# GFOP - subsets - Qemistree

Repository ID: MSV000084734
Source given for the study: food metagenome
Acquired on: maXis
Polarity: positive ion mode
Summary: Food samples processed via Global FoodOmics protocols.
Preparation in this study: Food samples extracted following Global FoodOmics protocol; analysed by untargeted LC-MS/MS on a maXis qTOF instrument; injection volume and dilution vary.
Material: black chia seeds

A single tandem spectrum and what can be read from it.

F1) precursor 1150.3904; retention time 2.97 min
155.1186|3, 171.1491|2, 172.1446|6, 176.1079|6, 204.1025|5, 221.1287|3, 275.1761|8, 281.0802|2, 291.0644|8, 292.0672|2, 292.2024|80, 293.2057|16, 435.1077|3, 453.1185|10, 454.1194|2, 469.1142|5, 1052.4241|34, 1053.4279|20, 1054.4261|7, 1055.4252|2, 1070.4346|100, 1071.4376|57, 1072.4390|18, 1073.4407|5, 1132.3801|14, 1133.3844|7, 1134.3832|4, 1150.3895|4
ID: Precursor loses H2O to 1132.3801, SO3 to 1070.4346. Low-mass fragments fit 172.1446 C8H18N3O+.
